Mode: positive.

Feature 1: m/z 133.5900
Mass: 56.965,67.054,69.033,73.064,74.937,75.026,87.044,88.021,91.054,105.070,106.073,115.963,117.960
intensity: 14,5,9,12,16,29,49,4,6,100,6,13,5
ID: Reads as inorganic or metal-containing ion. A better scan would help confirm this. Confidence 0.78. RT = 140 s

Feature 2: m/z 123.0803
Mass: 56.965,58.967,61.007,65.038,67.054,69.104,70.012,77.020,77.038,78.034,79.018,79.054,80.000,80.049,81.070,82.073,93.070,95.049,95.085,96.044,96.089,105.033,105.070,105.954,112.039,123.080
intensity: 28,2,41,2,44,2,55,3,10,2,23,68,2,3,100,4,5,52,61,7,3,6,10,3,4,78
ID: Ion C8H11O+, likely [M+H]+ of C8H10O; structure open. Confidence 0.82. RT = 138 s.
Annotated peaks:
- 67.054 C5H7+ (loss of C3H4O)
- 77.038 C6H5+ (loss of C2H6O)
- 79.018 C5H3O+ (loss of C3H8)
- 79.054 C6H7+ (loss of C2H4O)
- 81.070 C6H9+ (loss of C2H2O)
- 93.070 C7H9+ (loss of CH2O)
- 95.049 C6H7O+ (loss of C2H4)
- 95.085 C7H11+ (loss of CO)
- 105.070 C8H9+ (loss of H2O)
- 123.080 precursor

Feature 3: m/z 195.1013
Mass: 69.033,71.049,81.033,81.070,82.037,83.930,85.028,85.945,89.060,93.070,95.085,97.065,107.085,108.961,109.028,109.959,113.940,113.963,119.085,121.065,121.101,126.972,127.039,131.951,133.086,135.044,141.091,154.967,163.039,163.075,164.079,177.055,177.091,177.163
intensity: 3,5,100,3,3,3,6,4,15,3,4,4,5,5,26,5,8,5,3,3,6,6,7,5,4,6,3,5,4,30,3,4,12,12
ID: Ion C11H15O3+, likely [M+H]+ of C11H14O3; structure open. Confidence 0.80. RT = 139 s.
Annotated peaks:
- 71.049 C4H7O+
- 81.033 C5H5O+
- 85.028 C4H5O2+
- 95.085 C7H11+
- 107.085 C8H11+ (loss of C3H4O3)
- 109.028 C6H5O2+ (loss of C5H10O)
- 121.101 C9H13+ (loss of C2H2O3)
- 127.039 C6H7O3+ (loss of C5H8)
- 135.044 C8H7O2+ (loss of C3H8O)
- 163.075 C10H11O2+ (loss of CH4O)
- 177.091 C11H13O2+ (loss of H2O)

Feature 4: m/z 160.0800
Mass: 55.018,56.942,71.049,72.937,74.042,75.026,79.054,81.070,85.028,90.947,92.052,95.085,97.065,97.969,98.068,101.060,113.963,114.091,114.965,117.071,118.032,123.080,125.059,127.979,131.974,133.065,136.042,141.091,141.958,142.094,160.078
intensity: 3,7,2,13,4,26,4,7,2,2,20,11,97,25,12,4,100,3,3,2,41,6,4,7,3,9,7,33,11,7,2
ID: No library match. Formula: undetermined. Small ions: 97.065 C6H9O+, 95.085 C7H11+, 81.070 C6H9+. RT = 139 s

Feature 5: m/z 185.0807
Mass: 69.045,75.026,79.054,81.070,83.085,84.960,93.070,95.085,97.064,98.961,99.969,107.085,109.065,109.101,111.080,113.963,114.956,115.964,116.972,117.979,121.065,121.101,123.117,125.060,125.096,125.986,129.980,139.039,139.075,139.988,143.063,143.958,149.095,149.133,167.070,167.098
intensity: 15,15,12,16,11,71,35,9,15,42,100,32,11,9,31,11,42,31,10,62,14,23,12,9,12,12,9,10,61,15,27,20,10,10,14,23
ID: Ion formula C9H13O4+; adduct and structure open. This ion alone may not settle the call. Much of the strong signal is not assigned to this ion. RT = 141 s

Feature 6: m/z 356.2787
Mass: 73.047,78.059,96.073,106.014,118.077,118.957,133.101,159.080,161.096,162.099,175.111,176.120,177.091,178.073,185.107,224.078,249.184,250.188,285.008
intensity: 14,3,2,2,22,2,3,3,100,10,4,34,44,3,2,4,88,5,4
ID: Tentatively 1,4-bis(2-tert-butylperoxypropan-2-yl)benzene, CC(C)(C)OOC(C)(C)c1ccc(C(C)(C)OOC(C)(C)C)cc1 (C20H34O4, [M+NH4]+). Confidence 0.56. RT = 141 s.
Annotated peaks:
- 118.077 C9H10+•
- 161.096 C11H13O+
- 176.120 C12H16O+•
- 177.091 C11H13O2+
Possible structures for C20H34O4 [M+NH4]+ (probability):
- 1,4-bis(2-tert-butylperoxypropan-2-yl)benzene, CC(C)(C)OOC(C)(C)c1ccc(C(C)(C)OOC(C)(C)C)cc1 (0.56)
- none of these (0.44)

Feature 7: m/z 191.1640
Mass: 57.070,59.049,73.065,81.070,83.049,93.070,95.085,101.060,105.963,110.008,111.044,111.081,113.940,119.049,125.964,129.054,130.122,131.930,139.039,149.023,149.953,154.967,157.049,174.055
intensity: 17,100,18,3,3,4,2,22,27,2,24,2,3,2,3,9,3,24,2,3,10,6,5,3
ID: Ion C10H23O3+, likely [M+H]+ of C10H22O3; structure open. Likely class: Organooxygen compounds. Confidence 0.79. RT = 139 s.
Annotated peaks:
- 57.070 C4H9+
- 59.049 C3H7O+
- 73.065 C4H9O+
- 101.060 C5H9O2+ (loss of C5H14O)
Possible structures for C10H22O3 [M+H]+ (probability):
- 1-(1-butoxypropan-2-yloxy)propan-2-ol, CCCCOCC(C)OCC(C)O (0.18)
- 2-(2-butoxypropoxy)propan-1-ol, CCCCOC(C)COC(C)CO (0.05)
- none of these (0.77)

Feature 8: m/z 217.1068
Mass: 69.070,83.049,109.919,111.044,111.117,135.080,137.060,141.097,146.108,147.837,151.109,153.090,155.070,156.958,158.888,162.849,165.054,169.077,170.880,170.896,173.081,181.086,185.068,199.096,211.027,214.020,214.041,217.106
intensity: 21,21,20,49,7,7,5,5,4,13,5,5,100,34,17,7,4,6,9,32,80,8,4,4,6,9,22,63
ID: Tentatively Lactone G (AA-DEG), O=C1CCCCC(=O)OCCOCCO1 (C10H16O5, [M+H]+). Confidence 0.62. RT = 141 s.
Annotated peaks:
- 69.070 C5H9+
- 83.049 C5H7O+
- 111.044 C6H7O2+
- 111.117 C8H15+
- 135.080 C9H11O+ (loss of CH6O4)
- 137.060 C8H9O2+ (loss of C2H8O3)
- 153.090 C9H13O2+ (loss of CH2O2 + H2O)
- 155.070 C8H11O3+ (loss of C2H6O2)
- 165.054 C9H9O3+ (loss of CH8O2)
- 173.081 C8H13O4+ (loss of C2H4O)
- 181.086 C10H13O3+ (loss of 2 H2O)
- 199.096 C10H15O4+ (loss of H2O)
- 217.106 precursor
Possible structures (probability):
- Lactone G (AA-DEG), O=C1CCCCC(=O)OCCOCCO1 as [M+H]+ (0.62)
- bis(2-hydroxyethyl) hexanedioate, O=C(CCCCC(=O)OCCO)OCCO as [M+H-H2O]+ (0.07)
- 6-[2-(2-hydroxyethoxy)ethoxy]-6-oxohexanoic acid, O=C(O)CCCCC(=O)OCCOCCO as [M+H-H2O]+ (0.06)
- none of these (0.25)

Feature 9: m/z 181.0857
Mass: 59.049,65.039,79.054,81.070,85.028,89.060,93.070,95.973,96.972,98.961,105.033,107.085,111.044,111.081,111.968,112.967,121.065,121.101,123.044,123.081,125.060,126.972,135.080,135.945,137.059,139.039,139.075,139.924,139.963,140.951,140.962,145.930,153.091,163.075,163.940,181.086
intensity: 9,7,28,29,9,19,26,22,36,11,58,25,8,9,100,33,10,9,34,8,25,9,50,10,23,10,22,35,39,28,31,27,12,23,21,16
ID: Ion C10H13O3+, likely [M+H]+ of C10H12O3; structure open. RT = 136 s

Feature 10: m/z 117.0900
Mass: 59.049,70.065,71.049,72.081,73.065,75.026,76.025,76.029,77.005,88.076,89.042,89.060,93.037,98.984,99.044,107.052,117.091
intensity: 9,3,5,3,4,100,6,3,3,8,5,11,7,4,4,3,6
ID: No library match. Formula: undetermined. Losses from the precursor: C2H4 to 89.060. Small ions: 89.060 C4H9O2+, 88.076 C4H10NO+, 71.049 C4H7O+, 59.049 C3H7O+. RT = 141 s

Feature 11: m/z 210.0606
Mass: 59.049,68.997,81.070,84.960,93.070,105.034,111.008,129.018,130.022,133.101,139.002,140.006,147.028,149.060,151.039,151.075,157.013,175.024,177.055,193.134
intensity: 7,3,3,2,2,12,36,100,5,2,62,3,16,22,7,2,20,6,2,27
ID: Likely Citric acid, O=C(O)CC(O)(CC(=O)O)C(=O)O (C6H8O7, [M+NH4]+). Likely class: Carboxylic acids and derivatives. Confidence 0.80. RT = 141 s.
Annotated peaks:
- 59.049 C3H7O+
- 111.008 C5H3O3+ (loss of CH9NO4)
- 129.018 C5H5O4+ (loss of CH7NO3)
- 147.028 C5H7O5+ (loss of CH5NO2)
- 157.013 C6H5O5+ (loss of 2 H2O + NH3)
- 175.024 C6H7O6+ (loss of H2O + NH3)
Possible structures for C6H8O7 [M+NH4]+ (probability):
- Citric acid, O=C(O)CC(O)(CC(=O)O)C(=O)O (0.80)
- none of these (0.20)

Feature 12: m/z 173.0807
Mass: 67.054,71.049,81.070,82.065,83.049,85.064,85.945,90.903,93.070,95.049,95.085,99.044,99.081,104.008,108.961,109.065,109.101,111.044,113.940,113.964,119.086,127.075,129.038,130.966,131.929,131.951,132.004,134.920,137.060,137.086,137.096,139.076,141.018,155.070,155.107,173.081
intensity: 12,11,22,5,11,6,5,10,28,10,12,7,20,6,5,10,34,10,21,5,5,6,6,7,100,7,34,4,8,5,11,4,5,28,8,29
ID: Tentative composition C8H13O4+. May be an in-source fragment. RT = 141 s

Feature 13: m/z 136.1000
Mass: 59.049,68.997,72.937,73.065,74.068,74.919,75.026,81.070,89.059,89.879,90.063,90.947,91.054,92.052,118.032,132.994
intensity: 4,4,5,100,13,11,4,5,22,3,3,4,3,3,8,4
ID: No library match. Formula: undetermined. RT = 138 s

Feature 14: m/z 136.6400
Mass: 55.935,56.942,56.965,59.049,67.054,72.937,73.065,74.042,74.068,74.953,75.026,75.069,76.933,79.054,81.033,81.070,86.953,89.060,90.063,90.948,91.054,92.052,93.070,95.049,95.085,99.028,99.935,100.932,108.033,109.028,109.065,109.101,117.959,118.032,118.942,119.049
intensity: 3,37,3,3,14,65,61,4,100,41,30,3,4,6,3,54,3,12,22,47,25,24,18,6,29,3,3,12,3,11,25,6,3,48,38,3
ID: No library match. Formula: undetermined. RT = 140 s

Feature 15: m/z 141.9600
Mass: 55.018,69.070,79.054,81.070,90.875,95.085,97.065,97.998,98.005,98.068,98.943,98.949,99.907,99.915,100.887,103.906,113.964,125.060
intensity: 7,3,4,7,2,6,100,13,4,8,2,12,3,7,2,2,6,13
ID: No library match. Formula: undetermined. RT = 135 s

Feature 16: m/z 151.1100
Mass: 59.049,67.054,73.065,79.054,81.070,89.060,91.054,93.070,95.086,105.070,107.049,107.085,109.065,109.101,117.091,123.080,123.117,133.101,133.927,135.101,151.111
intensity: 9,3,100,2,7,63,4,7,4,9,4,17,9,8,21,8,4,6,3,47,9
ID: Ion formula C10H15O+; adduct and structure open. Much of the strong signal is not assigned to this ion. RT = 139 s

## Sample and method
Listed for the study as a whole: Bacteria, Fungi
Instrument: Q Exactive Plus
Study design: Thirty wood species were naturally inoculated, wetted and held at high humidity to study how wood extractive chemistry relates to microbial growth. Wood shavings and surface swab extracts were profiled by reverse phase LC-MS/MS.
This injection: material: wood shavings extract; method: reverse phase LC-MS/MS, Q Exactive Plus; extract: 50% methanol soak
Title: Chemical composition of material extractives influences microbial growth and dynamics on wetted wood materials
